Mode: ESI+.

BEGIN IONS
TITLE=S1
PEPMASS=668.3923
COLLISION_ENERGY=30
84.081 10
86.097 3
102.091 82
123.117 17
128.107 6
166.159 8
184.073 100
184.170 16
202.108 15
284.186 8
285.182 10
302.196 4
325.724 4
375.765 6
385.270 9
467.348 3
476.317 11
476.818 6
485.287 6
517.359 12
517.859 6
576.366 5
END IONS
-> Low-mass fragments fit 128.107 C7H14NO+, 123.117 C9H15+, 102.091 C5H12NO+, 84.081 C5H10N+. No formula scored well. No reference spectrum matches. The spectrum may be mixed. RT 154 s.

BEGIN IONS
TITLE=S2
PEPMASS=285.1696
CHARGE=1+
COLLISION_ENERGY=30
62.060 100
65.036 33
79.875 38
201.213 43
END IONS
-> Ion formula probably C15H25O5+. This ion alone may not settle the call. Much of the strong signal is not assigned to this ion. The spectrum may be mixed. RT 154 s.

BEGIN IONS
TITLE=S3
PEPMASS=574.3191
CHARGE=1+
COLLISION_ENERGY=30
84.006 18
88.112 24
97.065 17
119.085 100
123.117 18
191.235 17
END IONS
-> Low-mass fragments fit 123.117 C9H15+, 119.085 C9H11+, 97.065 C6H9O+, 88.112 C5H14N+. No formula scored well. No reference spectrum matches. RT 154 s.

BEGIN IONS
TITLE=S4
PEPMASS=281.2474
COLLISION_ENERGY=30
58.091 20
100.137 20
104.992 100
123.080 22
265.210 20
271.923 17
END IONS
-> Ion formula probably C18H33O2+. A better scan would help confirm this. Much of the strong signal is not assigned to this ion. The spectrum may be mixed. RT 154 s.

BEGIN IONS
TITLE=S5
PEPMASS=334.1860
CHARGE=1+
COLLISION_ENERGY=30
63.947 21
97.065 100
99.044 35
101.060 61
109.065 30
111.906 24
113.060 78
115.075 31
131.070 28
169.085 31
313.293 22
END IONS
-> Composition C15H28NO7+; not identified further. A better scan would help confirm this. (p = 0.92). RT 155 s.
Peaks:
- 97.065 = C6H9O+
- 99.044 = C5H7O2+
- 101.060 = C5H9O2+
- 109.065 = C7H9O+
- 113.060 = C6H9O2+
- 115.075 = C6H11O2+
- 131.070 = C6H11O3+
- 169.085 = C9H13O3+

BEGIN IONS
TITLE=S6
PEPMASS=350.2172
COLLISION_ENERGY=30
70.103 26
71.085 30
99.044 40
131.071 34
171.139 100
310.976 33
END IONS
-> Ion formula probably C16H32NO7+. A better scan would help confirm this. (p = 0.85) The spectrum may be mixed. RT 155 s.
Peaks:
- 71.085 = C5H11+
- 99.044 = C5H7O2+
- 131.071 = C6H11O3+
- 171.139 = C10H19O2+

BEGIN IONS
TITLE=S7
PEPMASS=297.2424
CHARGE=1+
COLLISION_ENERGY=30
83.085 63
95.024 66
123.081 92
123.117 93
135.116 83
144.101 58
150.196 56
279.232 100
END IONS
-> A weak lead: FA 18:2;O, C18H32O3, [M+H]+. (p = 0.52) The spectrum may be mixed. RT 155 s.
Peaks:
- 83.085 = C6H11+
- 123.081 = C8H11O+
- 123.117 = C9H15+
- 135.116 = C10H15+
- 279.232 = C18H31O2+ (loss of H2O)

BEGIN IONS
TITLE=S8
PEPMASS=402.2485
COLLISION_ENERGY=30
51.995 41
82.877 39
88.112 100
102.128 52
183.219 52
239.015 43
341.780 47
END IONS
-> Ion formula probably C20H36NO7+. A better scan would help confirm this. (p = 0.80) The spectrum may be mixed. RT 155 s.
Peaks:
- 51.995 = C3O+•
- 88.112 = C5H14N+
- 102.128 = C6H16N+

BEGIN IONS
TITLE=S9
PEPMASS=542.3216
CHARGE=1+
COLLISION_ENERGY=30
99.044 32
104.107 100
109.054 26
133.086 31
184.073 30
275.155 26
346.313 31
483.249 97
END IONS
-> A weak lead: LPC 18:2, C26H50NO7P, [M+Na]+. A better scan would help confirm this. (p = 0.65) The spectrum may be mixed. RT 155 s.
Peaks:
- 99.044 = C5H7O2+
- 104.107 = C5H14NO+
- 483.249 = C23H41NaO7P+ (loss of C3H9N)

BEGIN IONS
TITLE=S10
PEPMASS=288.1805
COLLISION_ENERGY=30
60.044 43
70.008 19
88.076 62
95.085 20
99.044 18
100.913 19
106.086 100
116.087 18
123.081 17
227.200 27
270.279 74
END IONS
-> Ion formula probably C14H26NO5+. (p = 0.76) The spectrum may be mixed. RT 155 s.
Peaks:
- 60.044 = C2H6NO+
- 88.076 = C4H10NO+
- 95.085 = C7H11+
- 99.044 = C5H7O2+
- 106.086 = C4H12NO2+

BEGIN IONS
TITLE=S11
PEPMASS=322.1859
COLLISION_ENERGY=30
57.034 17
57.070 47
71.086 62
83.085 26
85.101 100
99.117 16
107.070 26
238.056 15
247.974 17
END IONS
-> Candidate ion formulas, none certain: C14H28NO7+ 0.93. Assuming C14H28NO7+: peaks explained: 107.070 C4H11O3+, 99.117 C7H15+, 85.101 C6H13+, 83.085 C6H11+, 71.086 C5H11+, 57.070 C4H9+, 57.034 C3H5O+. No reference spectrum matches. The spectrum may be mixed. RT 155 s.

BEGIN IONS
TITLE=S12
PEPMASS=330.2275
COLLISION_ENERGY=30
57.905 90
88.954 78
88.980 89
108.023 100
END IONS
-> Ion formula probably C17H32NO5+. A better scan would help confirm this. Much of the strong signal is not assigned to this ion. The spectrum may be mixed. RT 155 s.

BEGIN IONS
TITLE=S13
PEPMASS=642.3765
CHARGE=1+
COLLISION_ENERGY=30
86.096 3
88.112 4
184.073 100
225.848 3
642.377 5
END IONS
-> Ion formula probably C33H57NO9P+. A better scan would help confirm this. (p = 0.71). RT 155 s.
Peaks:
- 88.112 = C5H14N+
- 184.073 = C5H15NO4P+
- 642.377 = C33H57NO9P+ precursor

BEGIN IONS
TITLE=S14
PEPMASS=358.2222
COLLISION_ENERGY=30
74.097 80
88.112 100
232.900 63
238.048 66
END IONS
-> Ion formula probably C18H32NO6+. This ion alone may not settle the call. (p = 0.79) The spectrum may be mixed. RT 155 s.
Peaks:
- 74.097 = C4H12N+
- 88.112 = C5H14N+

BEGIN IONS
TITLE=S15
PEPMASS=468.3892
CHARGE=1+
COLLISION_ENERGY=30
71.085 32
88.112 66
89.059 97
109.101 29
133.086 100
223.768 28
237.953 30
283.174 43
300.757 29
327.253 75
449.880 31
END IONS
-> Ion formula probably C24H54NO7+. A better scan would help confirm this. (p = 0.74). RT 156 s.
Peaks:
- 71.085 = C5H11+
- 109.101 = C8H13+
- 283.174 = C12H27O7+

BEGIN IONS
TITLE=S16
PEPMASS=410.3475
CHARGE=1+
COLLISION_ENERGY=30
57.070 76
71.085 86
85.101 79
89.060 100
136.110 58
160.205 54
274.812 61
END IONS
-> Likely formula C21H44O6 ([M+NH4]+, ion C21H48NO6+). (p = 0.72) The spectrum may be mixed. RT 156 s.
Candidates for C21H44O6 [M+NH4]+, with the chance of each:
- 2-[2-[2-[2-(2-undecoxyethoxy)ethoxy]ethoxy]ethoxy]ethanol, CCCCCCCCCCCOCCOCCOCCOCCOCCO, p=0.30
- CCC(C)CCCCCCCOCCOCCOCCOCCOCCO, p=0.05
- something else, p=0.65
Peaks:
- 57.070 = C4H9+
- 71.085 = C5H11+
- 85.101 = C6H13+

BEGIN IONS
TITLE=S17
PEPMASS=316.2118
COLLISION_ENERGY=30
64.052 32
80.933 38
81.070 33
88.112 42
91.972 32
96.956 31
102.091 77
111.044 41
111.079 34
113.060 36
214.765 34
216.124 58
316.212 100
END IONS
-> Composition C16H30NO5+; not identified further. A better scan would help confirm this. The spectrum may be mixed. RT 156 s.

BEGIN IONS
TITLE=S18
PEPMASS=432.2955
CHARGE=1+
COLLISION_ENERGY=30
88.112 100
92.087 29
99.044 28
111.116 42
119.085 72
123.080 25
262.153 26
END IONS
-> Candidate ion formulas, none certain: C22H42NO7+ 0.88. Assuming C22H42NO7+: fragments: 123.080 C8H11O+, 119.085 C9H11+, 111.116 C8H15+, 99.044 C5H7O2+. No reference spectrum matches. The spectrum may be mixed. RT 156 s.

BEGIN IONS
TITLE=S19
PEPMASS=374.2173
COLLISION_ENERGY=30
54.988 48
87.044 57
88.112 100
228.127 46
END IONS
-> Ion formula probably C18H32NO7+. A better scan would help confirm this. (p = 0.74) The spectrum may be mixed. RT 157 s.
Peaks:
- 87.044 = C4H7O2+
- 88.112 = C5H14N+

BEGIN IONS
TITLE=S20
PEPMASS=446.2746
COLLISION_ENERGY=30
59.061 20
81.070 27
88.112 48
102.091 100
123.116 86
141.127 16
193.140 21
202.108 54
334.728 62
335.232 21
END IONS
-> Low-mass fragments fit 141.127 C9H17O+, 123.116 C9H15+, 102.091 C5H12NO+, 88.112 C5H14N+, 81.070 C6H9+, 59.061 C2H7N2+. No formula scored well. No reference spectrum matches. The spectrum may be mixed. RT 157 s.

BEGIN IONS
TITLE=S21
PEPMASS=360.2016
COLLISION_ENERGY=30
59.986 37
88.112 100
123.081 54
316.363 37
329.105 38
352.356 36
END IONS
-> Ion formula probably C17H30NO7+. This ion alone may not settle the call. (p = 0.75) The spectrum may be mixed. RT 157 s.
Peaks:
- 88.112 = C5H14N+
- 123.081 = C8H11O+

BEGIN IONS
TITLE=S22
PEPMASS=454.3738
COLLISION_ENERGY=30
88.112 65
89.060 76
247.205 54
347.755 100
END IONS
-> Ion formula probably C23H52NO7+. A better scan would help confirm this. (p = 0.78) The spectrum may be mixed. RT 157 s.
Peaks:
- 89.060 = C4H9O2+
- 247.205 = C17H27O+

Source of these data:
Organism: Caenorhabditis elegans
Instrument: Thermo Orbitrap ID-X Tribrid
Sample: method: positive mode lipidomics, C18; material: whole worms (day 1 adults); genotype: osm-8(dr170) mutant; medium: NGM plates with OP50, 51 mM NaCl; time: day 1 adult; sample source: C.Elegans tissue
Project: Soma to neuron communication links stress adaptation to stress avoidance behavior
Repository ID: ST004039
